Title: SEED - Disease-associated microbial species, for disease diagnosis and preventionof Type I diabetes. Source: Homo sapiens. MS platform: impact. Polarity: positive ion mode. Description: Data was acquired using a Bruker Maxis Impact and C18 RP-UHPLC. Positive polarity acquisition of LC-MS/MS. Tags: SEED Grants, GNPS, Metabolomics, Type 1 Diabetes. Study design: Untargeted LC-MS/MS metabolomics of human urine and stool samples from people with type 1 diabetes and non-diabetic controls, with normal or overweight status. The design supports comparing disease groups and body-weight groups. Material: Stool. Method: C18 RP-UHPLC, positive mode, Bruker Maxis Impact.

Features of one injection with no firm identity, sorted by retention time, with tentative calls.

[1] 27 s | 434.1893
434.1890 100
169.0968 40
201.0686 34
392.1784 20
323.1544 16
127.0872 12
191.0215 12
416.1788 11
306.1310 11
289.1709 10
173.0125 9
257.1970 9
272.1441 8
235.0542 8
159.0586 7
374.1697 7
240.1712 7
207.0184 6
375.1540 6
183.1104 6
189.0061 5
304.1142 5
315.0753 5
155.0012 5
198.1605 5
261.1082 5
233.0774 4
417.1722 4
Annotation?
C17H32N5O4S2+; most likely C17H31N5O4S2 as [M+H]+. No structure assigned.
Peak assignments: 127.0872 C6H11N2O+ | 155.0012 C4H3N4OS+ | 159.0586 C6H11N2OS+ | 169.0968 C8H13N2O2+ | 173.0125 C4H5N4O2S+ | 189.0061 C4H5N4O3S+ | 198.1605 C10H20N3O+ | 233.0774 C9H17N2OS2+ | 240.1712 C12H22N3O2+ | 257.1970 C12H25N4O2+ | 272.1441 C12H22N3O2S+ | 289.1709 C12H25N4O2S+ | 306.1310 C12H24N3O2S2+ | 374.1697 C15H28N5O2S2+ loss of C2H4O2 | 375.1540 C15H27N4O3S2+ loss of C2H5NO | 392.1784 C15H30N5O3S2+ loss of C2H2O | 416.1788 C17H30N5O3S2+ loss of H2O | 434.1890 C17H32N5O4S2+ (precursor)

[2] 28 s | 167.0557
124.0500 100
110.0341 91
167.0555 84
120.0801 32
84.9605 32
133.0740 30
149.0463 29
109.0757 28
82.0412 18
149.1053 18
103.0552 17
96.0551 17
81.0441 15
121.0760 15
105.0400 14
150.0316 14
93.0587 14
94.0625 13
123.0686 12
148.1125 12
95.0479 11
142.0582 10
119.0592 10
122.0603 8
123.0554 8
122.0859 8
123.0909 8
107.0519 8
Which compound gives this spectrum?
C6H7N4O2+; most likely C6H6N4O2 as [M+H]+. No structure assigned.

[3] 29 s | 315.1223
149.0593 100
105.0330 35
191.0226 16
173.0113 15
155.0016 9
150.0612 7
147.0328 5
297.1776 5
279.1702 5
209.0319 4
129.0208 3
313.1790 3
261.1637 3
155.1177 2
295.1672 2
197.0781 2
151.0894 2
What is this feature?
Tentatively Diethylene glycol dibenzoate, O=C(OCCOCCOC(=O)c1ccccc1)c1ccccc1 or a related isomer (C18H18O5, [M+H]+). This scan alone may not settle the call.
Peak assignments: 105.0330 C7H5O+ | 149.0593 C9H9O2+
Structure candidates for C18H18O5 [M+H]+, most likely first: 0.42 Diethylene glycol dibenzoate, O=C(OCCOCCOC(=O)c1ccccc1)c1ccccc1 | 0.58 none of these

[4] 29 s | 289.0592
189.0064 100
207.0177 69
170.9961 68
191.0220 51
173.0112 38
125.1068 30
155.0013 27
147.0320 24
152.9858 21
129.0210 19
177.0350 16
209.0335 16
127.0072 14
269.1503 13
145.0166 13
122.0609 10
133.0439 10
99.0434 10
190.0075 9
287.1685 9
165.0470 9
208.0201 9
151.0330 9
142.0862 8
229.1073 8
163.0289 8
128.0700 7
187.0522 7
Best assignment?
Reads as metal adduct ion.

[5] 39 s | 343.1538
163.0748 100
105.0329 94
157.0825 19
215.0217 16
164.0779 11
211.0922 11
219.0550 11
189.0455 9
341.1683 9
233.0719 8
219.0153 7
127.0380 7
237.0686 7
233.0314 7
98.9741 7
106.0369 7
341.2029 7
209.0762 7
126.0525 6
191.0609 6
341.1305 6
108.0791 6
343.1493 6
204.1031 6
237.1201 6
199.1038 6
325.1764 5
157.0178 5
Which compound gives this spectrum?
Tentatively Di(propylene glycol) dibenzoate, CC(COCC(C)OC(=O)c1ccccc1)OC(=O)c1ccccc1 or a related isomer (C20H22O5, [M+H]+).
Peak assignments: 105.0329 C7H5O+ | 127.0380 C6H7O3+ | 163.0748 C10H11O2+
Structure candidates for C20H22O5 [M+H]+, most likely first: 0.42 Di(propylene glycol) dibenzoate, CC(COCC(C)OC(=O)c1ccccc1)OC(=O)c1ccccc1 | 0.27 2-(2-benzoyloxypropoxy)propyl benzoate, CC(COC(=O)c1ccccc1)OCC(C)OC(=O)c1ccccc1 | 0.10 3-(3-benzoyloxypropoxy)propyl benzoate, O=C(OCCCOCCCOC(=O)c1ccccc1)c1ccccc1 | 0.04 3-(2-benzoyloxypropoxy)propyl benzoate, CC(COCCCOC(=O)c1ccccc1)OC(=O)c1ccccc1 | 0.17 none of these

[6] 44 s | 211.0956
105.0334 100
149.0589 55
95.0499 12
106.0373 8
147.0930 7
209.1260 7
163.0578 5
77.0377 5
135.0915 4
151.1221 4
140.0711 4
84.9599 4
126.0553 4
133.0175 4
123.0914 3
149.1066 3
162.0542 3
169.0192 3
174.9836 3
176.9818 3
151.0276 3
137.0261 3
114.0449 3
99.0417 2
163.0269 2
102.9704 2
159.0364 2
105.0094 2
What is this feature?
Tentatively 2-(2-Hydroxyethoxy)ethyl benzoate, O=C(OCCOCCO)c1ccccc1 (C11H14O4, [M+H]+). This scan alone may not settle the call.
Peak assignments: 77.0377 C6H5+ | 95.0499 C6H7O+ | 105.0334 C7H5O+ | 149.0589 C9H9O2+ loss of C2H6O2
Structure candidates for C11H14O4 [M+H]+, most likely first: 0.65 2-(2-Hydroxyethoxy)ethyl benzoate, O=C(OCCOCCO)c1ccccc1 | 0.35 none of these

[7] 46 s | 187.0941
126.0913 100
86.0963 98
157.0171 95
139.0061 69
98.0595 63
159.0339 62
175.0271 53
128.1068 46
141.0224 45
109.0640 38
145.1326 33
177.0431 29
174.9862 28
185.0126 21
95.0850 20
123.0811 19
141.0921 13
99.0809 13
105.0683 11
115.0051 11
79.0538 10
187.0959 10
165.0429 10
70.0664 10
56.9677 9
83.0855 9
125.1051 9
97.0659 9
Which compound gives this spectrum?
No formula scored well. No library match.

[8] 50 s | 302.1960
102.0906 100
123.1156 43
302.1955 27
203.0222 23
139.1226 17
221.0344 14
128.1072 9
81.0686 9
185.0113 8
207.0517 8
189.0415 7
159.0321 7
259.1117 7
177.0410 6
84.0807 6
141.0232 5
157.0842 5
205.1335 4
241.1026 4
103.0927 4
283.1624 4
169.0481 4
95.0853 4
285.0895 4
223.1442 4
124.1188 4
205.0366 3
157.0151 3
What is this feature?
C15H28NO5+; most likely C15H27NO5 as [M+H]+. No structure assigned. This scan alone may not settle the call.
Peak assignments: 81.0686 C6H9+ | 84.0807 C5H10N+ | 102.0906 C5H12NO+ | 123.1156 C9H15+ | 128.1072 C7H14NO+ | 157.0842 C8H13O3+ | 302.1955 C15H28NO5+ (precursor)

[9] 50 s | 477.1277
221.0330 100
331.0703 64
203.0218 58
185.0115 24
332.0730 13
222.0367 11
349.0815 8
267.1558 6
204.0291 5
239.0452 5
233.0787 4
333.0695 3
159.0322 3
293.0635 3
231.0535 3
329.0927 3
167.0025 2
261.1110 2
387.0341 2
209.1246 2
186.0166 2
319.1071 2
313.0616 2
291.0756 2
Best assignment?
Reads as metal adduct ion.

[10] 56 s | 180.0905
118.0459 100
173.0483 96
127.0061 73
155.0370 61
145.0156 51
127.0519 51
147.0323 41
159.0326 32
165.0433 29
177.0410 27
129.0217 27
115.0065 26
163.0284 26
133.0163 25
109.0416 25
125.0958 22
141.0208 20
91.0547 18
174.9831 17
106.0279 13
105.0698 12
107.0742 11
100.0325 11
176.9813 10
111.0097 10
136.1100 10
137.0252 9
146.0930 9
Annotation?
Probably not a sample metabolite as such: calcium adduct ion, CaC5H18NO3+.

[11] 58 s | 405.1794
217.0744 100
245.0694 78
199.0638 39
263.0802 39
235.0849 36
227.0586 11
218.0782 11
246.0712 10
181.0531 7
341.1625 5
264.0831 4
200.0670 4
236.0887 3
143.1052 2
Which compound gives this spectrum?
Formula candidates: C19H25N4O6+ 0.11. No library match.

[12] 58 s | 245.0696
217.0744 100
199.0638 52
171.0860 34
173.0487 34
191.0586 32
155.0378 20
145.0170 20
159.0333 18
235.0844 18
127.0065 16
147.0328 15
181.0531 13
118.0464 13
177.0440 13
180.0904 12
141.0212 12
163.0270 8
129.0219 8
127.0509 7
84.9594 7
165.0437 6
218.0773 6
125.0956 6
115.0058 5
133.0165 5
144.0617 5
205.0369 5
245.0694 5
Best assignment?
Reads as metal adduct ion. This scan alone may not settle the call.

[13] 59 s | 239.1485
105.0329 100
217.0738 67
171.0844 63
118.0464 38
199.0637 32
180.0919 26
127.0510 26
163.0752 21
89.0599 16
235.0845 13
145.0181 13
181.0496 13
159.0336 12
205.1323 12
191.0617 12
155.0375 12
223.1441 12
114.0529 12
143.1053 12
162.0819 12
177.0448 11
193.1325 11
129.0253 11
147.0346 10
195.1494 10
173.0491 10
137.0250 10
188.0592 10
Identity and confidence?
Neutral losses: C5H8 to 171.0844. Low-mass fragments fit 89.0599 C4H9O2+. Often a marker: 89.0599 (polyethylene glycol unit); isomers are possible. No formula scored well. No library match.

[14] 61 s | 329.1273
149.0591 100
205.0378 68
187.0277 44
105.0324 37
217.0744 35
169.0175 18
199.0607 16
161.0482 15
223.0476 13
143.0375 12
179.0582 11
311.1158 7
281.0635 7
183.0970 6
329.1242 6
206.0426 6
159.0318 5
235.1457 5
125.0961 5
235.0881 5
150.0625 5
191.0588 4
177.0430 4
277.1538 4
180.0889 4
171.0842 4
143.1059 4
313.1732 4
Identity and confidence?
Formula candidates: C13H21N4O4S+ 0.13; C15H22ClN2O4+ 0.11. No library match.

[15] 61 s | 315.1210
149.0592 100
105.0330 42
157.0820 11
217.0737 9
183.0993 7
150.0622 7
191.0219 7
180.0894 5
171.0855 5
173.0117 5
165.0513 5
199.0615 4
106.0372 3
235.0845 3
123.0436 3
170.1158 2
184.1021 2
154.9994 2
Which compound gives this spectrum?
Tentatively Diethylene glycol dibenzoate, O=C(OCCOCCOC(=O)c1ccccc1)c1ccccc1 (C18H18O5, [M+H]+). This scan alone may not settle the call.
Peak assignments: 105.0330 C7H5O+ | 149.0592 C9H9O2+ | 183.0993 C10H15O3+
Structure candidates for C18H18O5 [M+H]+, most likely first: 0.67 Diethylene glycol dibenzoate, O=C(OCCOCCOC(=O)c1ccccc1)c1ccccc1 | 0.33 none of these

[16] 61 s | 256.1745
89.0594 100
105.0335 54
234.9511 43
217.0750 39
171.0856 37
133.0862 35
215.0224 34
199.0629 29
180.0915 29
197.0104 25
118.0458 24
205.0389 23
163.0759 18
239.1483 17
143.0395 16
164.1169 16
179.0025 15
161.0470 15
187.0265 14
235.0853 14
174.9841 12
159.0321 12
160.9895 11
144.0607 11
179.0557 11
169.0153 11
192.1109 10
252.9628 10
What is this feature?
Ion formula probably C10H26NO6+. This scan alone may not settle the call. Some main peaks are unassigned, so the spectrum may be mixed.

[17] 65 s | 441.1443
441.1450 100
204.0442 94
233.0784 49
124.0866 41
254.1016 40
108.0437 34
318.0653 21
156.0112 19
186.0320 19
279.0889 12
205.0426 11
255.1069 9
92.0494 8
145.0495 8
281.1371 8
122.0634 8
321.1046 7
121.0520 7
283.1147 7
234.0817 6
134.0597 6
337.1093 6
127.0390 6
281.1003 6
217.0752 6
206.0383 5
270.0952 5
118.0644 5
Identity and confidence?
Likely Cc1cc(C)nc(NS(=O)(=O)c2ccc(NC3OC(CO)C(O)C(O)C3O)cc2)n1 (C18H24N4O7S, [M+H]+). Class: Benzene and substituted derivatives.
Peak assignments: 92.0494 C6H6N+ | 108.0437 C6H6NO+ | 118.0644 C8H8N+ | 122.0634 C4H12NOS+ | 124.0866 C6H10N3+ from *Nc1nc(C)cc(C)n1 | 127.0390 C6H7O3+ | 134.0597 C8H8NO+ | 156.0112 C6H6NO2S+ | 205.0426 C10H9N2OS+ | 283.1147 C14H19O6+ | 318.0653 C12H16NO7S+ from *S(=O)(=O)c1ccc(NC2OC(CO)C(O)C(O)C2O)cc1 | 441.1450 C18H25N4O7S+ (precursor)
Structure candidates for C18H24N4O7S [M+H]+, most likely first: 0.70 Cc1cc(C)nc(NS(=O)(=O)c2ccc(NC3OC(CO)C(O)C(O)C3O)cc2)n1 | 0.30 none of these

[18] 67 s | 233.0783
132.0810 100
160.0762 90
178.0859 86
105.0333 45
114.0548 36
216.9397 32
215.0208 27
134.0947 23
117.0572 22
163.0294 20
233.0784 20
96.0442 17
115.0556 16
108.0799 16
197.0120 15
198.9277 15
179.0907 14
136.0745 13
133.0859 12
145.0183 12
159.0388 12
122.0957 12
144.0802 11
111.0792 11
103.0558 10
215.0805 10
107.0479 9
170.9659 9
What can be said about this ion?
Ion formula probably C11H14NaO4+. This ion alone may not settle the call. Some main peaks are unassigned, so the spectrum may be mixed.

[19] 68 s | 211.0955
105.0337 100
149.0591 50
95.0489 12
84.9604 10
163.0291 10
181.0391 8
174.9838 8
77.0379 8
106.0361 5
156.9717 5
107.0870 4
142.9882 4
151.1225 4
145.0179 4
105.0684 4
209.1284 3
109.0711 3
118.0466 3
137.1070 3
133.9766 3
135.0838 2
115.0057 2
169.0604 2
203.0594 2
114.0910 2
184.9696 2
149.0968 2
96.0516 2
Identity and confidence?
Tentatively 2-(2-Hydroxyethoxy)ethyl benzoate, O=C(OCCOCCO)c1ccccc1 (C11H14O4, [M+H]+). This scan alone may not settle the call.
Peak assignments: 77.0379 C6H5+ | 95.0489 C6H7O+ | 105.0337 C7H5O+ | 107.0870 C8H11+ | 149.0591 C9H9O2+ loss of C2H6O2
Structure candidates for C11H14O4 [M+H]+, most likely first: 0.68 2-(2-Hydroxyethoxy)ethyl benzoate, O=C(OCCOCCO)c1ccccc1 | 0.32 none of these
